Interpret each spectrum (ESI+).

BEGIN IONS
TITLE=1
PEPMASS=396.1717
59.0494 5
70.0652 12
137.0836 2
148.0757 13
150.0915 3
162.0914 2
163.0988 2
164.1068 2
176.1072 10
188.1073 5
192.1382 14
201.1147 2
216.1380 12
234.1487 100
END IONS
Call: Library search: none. Tentative formulas, best first: C25H22N3O2+ (100% of fragment height); C24H27ClNO2+ (100% of fragment height). By mass alone: 70.0652 C4H8N+, 59.0494 C3H7O+. tR 4.7 min.

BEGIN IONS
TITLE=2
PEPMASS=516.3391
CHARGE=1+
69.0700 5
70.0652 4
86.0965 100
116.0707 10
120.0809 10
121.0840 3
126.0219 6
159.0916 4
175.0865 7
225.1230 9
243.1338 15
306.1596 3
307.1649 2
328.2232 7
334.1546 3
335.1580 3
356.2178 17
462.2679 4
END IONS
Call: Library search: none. No formula scored well. By mass alone: 120.0809 C8H10N+, 116.0707 C5H10NO2+, 86.0965 C5H12N+, 69.0700 C5H9+. Commonly read as 86.0965 (leucine or isoleucine immonium), though other structures fit. tR 4.6 min.

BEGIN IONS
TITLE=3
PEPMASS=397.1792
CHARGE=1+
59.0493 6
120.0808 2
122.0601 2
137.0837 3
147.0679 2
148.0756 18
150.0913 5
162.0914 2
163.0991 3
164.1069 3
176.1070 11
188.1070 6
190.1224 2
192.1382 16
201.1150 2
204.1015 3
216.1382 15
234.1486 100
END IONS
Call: Best ion formula, uncertain: C19H29N2O5S+. tR 4.6 min.
Fragment ions: 59.0493 = C3H7O+; 148.0756 = C9H10NO+; 150.0913 = C9H12NO+; 176.1070 = C11H14NO+; 188.1070 = C12H14NO+; 192.1382 = C12H18NO+; 216.1382 = C14H18NO+; 234.1486 = C14H20NO2+

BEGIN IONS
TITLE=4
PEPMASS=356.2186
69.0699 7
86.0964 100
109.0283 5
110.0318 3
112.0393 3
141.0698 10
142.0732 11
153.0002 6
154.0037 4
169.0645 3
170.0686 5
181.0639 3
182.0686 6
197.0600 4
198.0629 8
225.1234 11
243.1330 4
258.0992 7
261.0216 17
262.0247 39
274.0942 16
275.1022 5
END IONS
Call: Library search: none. No formula scored well. By mass alone: 141.0698 C11H9+, 86.0964 C5H12N+, 69.0699 C5H9+. Commonly read as 86.0964 (leucine or isoleucine immonium), though other structures fit. tR 4.6 min.

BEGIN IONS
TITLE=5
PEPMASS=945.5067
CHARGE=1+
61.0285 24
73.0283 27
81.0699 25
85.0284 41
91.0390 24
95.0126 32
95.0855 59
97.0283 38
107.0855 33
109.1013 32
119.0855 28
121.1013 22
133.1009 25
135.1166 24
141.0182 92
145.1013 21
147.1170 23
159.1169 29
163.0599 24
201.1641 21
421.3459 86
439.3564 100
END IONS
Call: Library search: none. No formula scored well. By mass alone: 159.1169 C12H15+, 147.1170 C11H15+, 145.1013 C11H13+, 141.0182 C6H5O4+, 135.1166 C10H15+, 133.1009 C10H13+, 121.1013 C9H13+, 119.0855 C9H11+, 109.1013 C8H13+, 107.0855 C8H11+, 97.0283 C5H5O2+, 95.0855 C7H11+, 95.0126 C5H3O2+, 91.0390 C3H7O3+, 85.0284 C4H5O2+, 81.0699 C6H9+, 73.0283 C3H5O2+, 61.0285 C2H5O2+. tR 4.6 min.

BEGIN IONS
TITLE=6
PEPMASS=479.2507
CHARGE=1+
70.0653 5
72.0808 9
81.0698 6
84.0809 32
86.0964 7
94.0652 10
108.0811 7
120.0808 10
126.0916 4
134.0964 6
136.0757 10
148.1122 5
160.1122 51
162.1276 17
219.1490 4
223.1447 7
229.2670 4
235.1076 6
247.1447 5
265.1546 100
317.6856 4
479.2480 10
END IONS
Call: Best ion formula, uncertain: C23H35N4O7+. This spectrum alone may not be enough to confirm it. tR 4.6 min.
Fragment ions: 70.0653 = C4H8N+; 72.0808 = C4H10N+; 81.0698 = C6H9+; 84.0809 = C5H10N+; 86.0964 = C5H12N+; 94.0652 = C6H8N+; 108.0811 = C7H10N+; 120.0808 = C8H10N+; 126.0916 = C7H12NO+; 134.0964 = C9H12N+; 136.0757 = C8H10NO+; 148.1122 = C10H14N+; 160.1122 = C11H14N+; 162.1276 = C11H16N+; 223.1447 = C12H19N2O2+; 235.1076 = C12H15N2O3+; 247.1447 = C14H19N2O2+; 265.1546 = C14H21N2O3+; 479.2480 = precursor

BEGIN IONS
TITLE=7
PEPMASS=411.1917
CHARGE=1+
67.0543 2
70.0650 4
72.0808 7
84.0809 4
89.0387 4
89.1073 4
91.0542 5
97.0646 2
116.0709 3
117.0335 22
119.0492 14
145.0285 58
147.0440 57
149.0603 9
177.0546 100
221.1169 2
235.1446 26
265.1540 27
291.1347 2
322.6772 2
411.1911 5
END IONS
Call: [M+H]+ of C23H26N2O5, probably COc1cc(C=CC(=O)NCCCCNC(=O)C=Cc2ccc(O)cc2)ccc1O. Class: Cinnamic acids and derivatives. tR 4.6 min.
Fragment ions: 72.0808 = C4H10N+; 89.0387 = C7H5+; 91.0542 = C7H7+ benzyl/tropylium; 117.0335 = C8H5O+; 119.0492 = C8H7O+ (piece *C=Cc1ccc(O)cc1); 145.0285 = C9H5O2+; 147.0440 = C9H7O2+ coumaroyl acylium; 149.0603 = C9H9O2+; 177.0546 = C10H9O3+ feruloyl acylium; 235.1446 = C13H19N2O2+ (piece *NCCCCNC(=O)C=Cc1ccc(O)cc1); 265.1540 = C14H21N2O3+; 411.1911 = precursor
Structure candidates for C23H26N2O5 [M+H]+, most likely first: COc1cc(C=CC(=O)NCCCCNC(=O)C=Cc2ccc(O)cc2)ccc1O 0.73; Coumaroyl feruloylputrescine, COc1cc(C=CC(=O)N(CCCCN)C(=O)C=Cc2ccc(O)cc2)ccc1O 0.04; not listed 0.23

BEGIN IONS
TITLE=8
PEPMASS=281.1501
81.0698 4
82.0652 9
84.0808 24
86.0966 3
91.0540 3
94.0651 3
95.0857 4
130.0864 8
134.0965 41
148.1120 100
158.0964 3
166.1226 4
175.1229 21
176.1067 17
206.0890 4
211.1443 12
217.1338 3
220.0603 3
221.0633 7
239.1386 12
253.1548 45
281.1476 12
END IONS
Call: Likely formula C14H20N2O4 ([M+H]+, ion C14H21N2O4+). tR 4.6 min.
Fragment ions: 82.0652 = C5H8N+; 84.0808 = C5H10N+; 130.0864 = C6H12NO2+; 134.0965 = C9H12N+; 148.1120 = C10H14N+; 175.1229 = C11H15N2+; 176.1067 = C11H14NO+; 211.1443 = C11H19N2O2+ (loss of C3H2O2); 239.1386 = C12H19N2O3+ (loss of C2H2O); 253.1548 = C13H21N2O3+ (loss of CO); 281.1476 = precursor
Structure candidates for C14H20N2O4 [M+H]+, most likely first: CC(=O)NC(CCCCn1c(C)ccc1C=O)C(=O)O (in silico) 0.17; not listed 0.83

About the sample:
Species: Mus musculus
Mass spectrometer: Q Exactive
Material: feces
Strain: C57BL/6J
Method: Q Exactive
Data set: Hyperglycemic Gut Antibiotic Resilience
Keywords: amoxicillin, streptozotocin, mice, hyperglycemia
